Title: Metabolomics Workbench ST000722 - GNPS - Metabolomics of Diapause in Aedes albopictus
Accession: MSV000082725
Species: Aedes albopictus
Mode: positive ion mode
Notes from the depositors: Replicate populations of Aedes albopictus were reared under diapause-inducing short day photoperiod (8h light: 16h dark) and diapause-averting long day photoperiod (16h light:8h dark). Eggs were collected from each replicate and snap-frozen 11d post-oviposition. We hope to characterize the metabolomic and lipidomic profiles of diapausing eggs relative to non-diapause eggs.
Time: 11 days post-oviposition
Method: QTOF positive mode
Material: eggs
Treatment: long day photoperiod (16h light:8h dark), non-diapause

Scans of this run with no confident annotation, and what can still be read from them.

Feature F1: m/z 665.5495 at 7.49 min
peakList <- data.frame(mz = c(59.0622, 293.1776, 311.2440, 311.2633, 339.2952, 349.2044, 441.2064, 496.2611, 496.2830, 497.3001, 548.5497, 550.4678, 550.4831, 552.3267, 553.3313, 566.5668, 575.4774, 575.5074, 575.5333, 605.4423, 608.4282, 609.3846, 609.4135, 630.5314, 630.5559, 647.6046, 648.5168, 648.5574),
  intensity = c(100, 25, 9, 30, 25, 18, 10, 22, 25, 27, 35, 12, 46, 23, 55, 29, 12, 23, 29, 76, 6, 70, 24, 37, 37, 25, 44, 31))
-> Ion formula probably C39H73N2O6+. Another ion of the same compound would help confirm this.

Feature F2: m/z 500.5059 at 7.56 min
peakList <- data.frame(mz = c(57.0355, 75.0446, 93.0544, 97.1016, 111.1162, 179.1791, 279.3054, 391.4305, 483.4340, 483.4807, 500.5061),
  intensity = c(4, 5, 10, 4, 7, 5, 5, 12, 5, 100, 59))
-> Mass differences fit NH3 to 483.4807. Tentative formulas, best first: C31H66NO3+ (63% of fragment height). Under C31H66NO3+: main product ions: 483.4807 C31H63O3+, 391.4305 C28H55+, 179.1791 C13H23+, 111.1162 C8H15+, 97.1016 C7H13+, 93.0544 C3H9O3+, 75.0446 C3H7O2+. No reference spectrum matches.

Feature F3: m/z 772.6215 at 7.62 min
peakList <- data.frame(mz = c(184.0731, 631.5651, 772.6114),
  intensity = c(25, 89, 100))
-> Ion C44H87NO7P+, likely [M+H]+ of C44H86NO7P; structure open. A better scan would help confirm this.
Assigned peaks: 631.5651 C41H75O4+ (loss of C3H12NO3P); 184.0731 C5H15NO4P+

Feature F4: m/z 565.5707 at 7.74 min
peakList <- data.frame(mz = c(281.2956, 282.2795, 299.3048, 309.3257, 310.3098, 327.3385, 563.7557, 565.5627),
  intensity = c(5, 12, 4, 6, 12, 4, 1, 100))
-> Likely N-[2-(hexadecanoylamino)ethyl]octadecanamide, CCCCCCCCCCCCCCCCCC(=O)NCCNC(=O)CCCCCCCCCCCCCCC or a close isomer (C36H72N2O2, [M+H]+). Likely class: Fatty Acyls.
Candidates for C36H72N2O2 [M+H]+, with the chance of each: N-[2-(hexadecanoylamino)ethyl]octadecanamide, CCCCCCCCCCCCCCCCCC(=O)NCCNC(=O)CCCCCCCCCCCCCCC (73%); other (27%)
Assigned peaks: 565.5627 precursor; 327.3385 C20H43N2O+; 310.3098 C20H40NO+; 309.3257 C20H41N2+; 299.3048 C18H39N2O+; 282.2795 C18H36NO+; 281.2956 C18H37N2+

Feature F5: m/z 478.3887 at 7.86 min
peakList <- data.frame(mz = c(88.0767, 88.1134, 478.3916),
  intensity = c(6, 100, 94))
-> Ion formula probably C29H52NO4+. A better scan would help confirm this.

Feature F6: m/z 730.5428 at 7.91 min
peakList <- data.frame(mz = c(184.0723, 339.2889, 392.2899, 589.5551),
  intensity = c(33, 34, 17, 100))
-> Ion formula probably C40H77NO8P+.
Assigned peaks: 589.5551 C39H73O3+ (loss of CH4NO5P); 392.2899 C20H43NO4P+; 339.2889 C21H39O3+; 184.0723 C5H15NO4P+

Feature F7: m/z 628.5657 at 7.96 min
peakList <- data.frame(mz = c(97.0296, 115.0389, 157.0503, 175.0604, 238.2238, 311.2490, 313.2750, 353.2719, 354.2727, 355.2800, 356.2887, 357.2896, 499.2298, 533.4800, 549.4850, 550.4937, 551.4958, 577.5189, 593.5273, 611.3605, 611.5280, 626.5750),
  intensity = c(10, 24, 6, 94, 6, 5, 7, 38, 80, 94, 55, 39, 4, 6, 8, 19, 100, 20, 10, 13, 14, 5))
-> Low-mass fragments fit 115.0389 C5H7O3+, 97.0296 C5H5O2+. Formula: undetermined. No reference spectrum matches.

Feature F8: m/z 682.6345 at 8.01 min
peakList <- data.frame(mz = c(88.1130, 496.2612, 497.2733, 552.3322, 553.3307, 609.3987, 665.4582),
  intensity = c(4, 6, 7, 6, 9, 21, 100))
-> Ion formula probably C42H84NO5+. Much of the strong signal is not assigned to this ion.

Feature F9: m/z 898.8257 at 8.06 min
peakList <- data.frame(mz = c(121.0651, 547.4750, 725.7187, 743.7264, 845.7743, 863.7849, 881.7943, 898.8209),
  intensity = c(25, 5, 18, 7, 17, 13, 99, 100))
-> Mass differences fit NH3 to 881.7943, H2O + NH3 to 863.7849. Formula: undetermined. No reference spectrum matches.

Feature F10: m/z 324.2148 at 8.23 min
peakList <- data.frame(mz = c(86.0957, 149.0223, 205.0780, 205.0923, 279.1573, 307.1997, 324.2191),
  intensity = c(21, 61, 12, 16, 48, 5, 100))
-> Mass differences fit C2H7N to 279.1573. Low-mass fragments fit 86.0957 C5H12N+. Often a marker: 86.0957 (leucine or isoleucine immonium); isomers are possible. Tentative formulas, best first: C18H30NO4+ (67% of fragment height). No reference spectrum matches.

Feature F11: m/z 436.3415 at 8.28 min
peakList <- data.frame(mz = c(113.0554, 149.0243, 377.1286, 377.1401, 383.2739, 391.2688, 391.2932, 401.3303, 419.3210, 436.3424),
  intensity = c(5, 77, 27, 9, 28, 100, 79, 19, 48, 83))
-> Ion formula probably C26H46NO4+. The call may need more than this one scan.

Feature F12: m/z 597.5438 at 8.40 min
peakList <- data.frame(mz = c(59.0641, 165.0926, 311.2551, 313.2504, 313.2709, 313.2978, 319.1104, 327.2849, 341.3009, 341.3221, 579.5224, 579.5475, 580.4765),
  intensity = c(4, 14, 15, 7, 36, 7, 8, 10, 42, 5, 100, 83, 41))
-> The ion is C37H73O5+. A better scan would help confirm this.

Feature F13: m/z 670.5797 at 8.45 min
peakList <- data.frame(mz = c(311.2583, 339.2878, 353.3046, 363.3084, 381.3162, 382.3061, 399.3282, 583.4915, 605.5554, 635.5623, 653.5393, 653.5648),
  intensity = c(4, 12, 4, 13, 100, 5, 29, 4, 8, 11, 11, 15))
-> Tentative formulas, best first: C43H76NO4+ (72% of fragment height). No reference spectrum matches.

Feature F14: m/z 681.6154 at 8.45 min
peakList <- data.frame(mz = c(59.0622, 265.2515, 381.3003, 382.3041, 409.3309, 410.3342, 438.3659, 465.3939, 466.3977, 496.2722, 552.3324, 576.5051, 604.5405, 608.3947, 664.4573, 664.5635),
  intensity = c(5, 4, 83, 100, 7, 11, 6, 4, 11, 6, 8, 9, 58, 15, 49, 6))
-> The ion is C41H81N2O5+. Another ion of the same compound would help confirm this.

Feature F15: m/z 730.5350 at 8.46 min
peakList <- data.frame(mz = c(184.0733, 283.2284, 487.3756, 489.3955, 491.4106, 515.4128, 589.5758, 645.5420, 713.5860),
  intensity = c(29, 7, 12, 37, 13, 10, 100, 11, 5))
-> Tentative formulas, best first: C40H77NO8P+ (90% of fragment height). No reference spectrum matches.

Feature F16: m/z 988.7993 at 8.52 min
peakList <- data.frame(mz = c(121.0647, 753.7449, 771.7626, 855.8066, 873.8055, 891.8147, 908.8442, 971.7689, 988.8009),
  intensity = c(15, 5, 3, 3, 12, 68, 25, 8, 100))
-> Mass differences fit NH3 to 971.7689, SO3 to 908.8442. Formula: undetermined. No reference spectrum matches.

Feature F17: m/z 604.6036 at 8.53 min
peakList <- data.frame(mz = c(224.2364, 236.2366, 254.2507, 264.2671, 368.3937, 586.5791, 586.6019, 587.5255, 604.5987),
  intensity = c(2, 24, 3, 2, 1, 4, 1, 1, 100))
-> Tentatively the lipid Cer 40:1;O2 (C40H79NO3, [M+H-H2O]+).
Assigned peaks: 604.5987 precursor; 264.2671 C18H34N+; 236.2366 C16H30N+; 224.2364 C15H30N+

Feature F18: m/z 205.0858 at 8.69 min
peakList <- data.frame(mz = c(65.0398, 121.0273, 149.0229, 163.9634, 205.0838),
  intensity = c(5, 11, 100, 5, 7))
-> Likely Monobutyl phthalate, CCCCOC(=O)c1ccccc1C(=O)O or a close isomer (C12H14O4, [M+H-H2O]+). Likely class: Benzene and substituted derivatives.
Candidates for C12H14O4 [M+H-H2O]+, with the chance of each: Monobutyl phthalate, CCCCOC(=O)c1ccccc1C(=O)O (40%); other (60%)
Assigned peaks: 205.0838 precursor; 149.0229 C8H5O3+ (loss of C4H8); 121.0273 C7H5O2+ (loss of C5H8O)

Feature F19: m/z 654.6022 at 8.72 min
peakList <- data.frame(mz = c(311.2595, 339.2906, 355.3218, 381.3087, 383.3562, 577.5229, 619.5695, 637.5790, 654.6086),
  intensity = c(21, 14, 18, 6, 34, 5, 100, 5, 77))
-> Tentative formulas, best first: C40H80NO5+ (71% of fragment height). The first would be C40H76O5 as [M+NH4]+. Under C40H80NO5+: peaks explained: 637.5790 C40H77O5+, 619.5695 C40H75O4+, 577.5229 C37H69O4+, 355.3218 C22H43O3+, 339.2906 C21H39O3+, 311.2595 C19H35O3+. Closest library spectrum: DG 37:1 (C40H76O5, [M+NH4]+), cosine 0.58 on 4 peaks; too weak to name it.
